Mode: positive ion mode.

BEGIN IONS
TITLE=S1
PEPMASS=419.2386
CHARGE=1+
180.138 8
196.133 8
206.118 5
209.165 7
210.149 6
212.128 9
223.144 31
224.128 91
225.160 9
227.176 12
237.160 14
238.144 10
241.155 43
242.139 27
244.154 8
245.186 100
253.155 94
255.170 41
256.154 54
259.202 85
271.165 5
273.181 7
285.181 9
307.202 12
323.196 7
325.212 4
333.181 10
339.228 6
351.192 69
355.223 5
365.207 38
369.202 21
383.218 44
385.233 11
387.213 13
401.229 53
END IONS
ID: Ion formula probably C19H35N2O8+. This ion alone may not settle the call. (p = 0.87). Elutes at 47.4 min.
Peak assignments: 180.138: C11H18NO+; 196.133: C11H18NO2+; 206.118: C12H16NO2+; 209.165: C12H21N2O+; 210.149: C12H20NO2+; 212.128: C11H18NO3+; 223.144: C12H19N2O2+ loss of C7H16O6; 224.128: C12H18NO3+ loss of C7H17NO5; 225.160: C12H21N2O2+ loss of C7H14O6; 227.176: C12H23N2O2+ loss of C7H12O6; 237.160: C13H21N2O2+ loss of C6H14O6; 238.144: C13H20NO3+ loss of C6H15NO5; 241.155: C12H21N2O3+ loss of C7H14O5; 242.139: C12H20NO4+ loss of C7H15NO4; 244.154: C12H22NO4+ loss of C7H13NO4; 245.186: C12H25N2O3+ loss of C7H10O5; 253.155: C13H21N2O3+ loss of C6H14O5; 255.170: C13H23N2O3+ loss of C6H12O5; 256.154: C13H22NO4+ loss of C6H13NO4; 259.202: C13H27N2O3+ loss of C6H8O5; 271.165: C13H23N2O4+ loss of C6H12O4; 273.181: C13H25N2O4+ loss of C6H10O4; 285.181: C14H25N2O4+ loss of C5H10O4; 307.202: C17H27N2O3+ loss of C2H8O5; 323.196: C17H27N2O4+ loss of C2H8O4; 325.212: C17H29N2O4+ loss of C2H6O4; 333.181: C18H25N2O4+ loss of CH10O4; 339.228: C18H31N2O4+ loss of CH4O4; 351.192: C18H27N2O5+ loss of CH8O3; 355.223: C18H31N2O5+ loss of CH2O2 + H2O; 365.207: C19H29N2O5+ loss of 3 H2O; 369.202: C18H29N2O6+ loss of CH6O2; 383.218: C19H31N2O6+ loss of 2 H2O; 387.213: C18H31N2O7+ loss of CH4O; 401.229: C19H33N2O7+ loss of H2O

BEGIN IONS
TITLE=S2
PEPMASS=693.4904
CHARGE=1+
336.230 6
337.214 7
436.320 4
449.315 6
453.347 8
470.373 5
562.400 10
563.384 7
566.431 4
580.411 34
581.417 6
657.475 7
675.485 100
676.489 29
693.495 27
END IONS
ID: Ion formula probably C36H65N6O7+. (p = 0.55). Elutes at 47.7 min.
Peak assignments: 449.315: C24H41N4O4+; 453.347: C29H45N2O2+; 675.485: C36H63N6O6+ loss of H2O; 693.495: C36H65N6O7+ precursor

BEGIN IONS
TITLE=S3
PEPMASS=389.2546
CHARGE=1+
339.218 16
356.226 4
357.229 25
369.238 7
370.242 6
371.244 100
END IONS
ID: Ion formula probably C19H35N2O6+. The selected precursor is its M+2 isotope peak. Elutes at 47.4 min.

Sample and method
Source given for the study: environmental samples
Mass spectrometer: LTQ Orbitrap Velos Pro
This injection: microcosm type: abiotic; treatment: DBNPA biocide; setting: West Elk stream; time: day 0; material: stream water; health: hydraulic fracturing unimpacted
Data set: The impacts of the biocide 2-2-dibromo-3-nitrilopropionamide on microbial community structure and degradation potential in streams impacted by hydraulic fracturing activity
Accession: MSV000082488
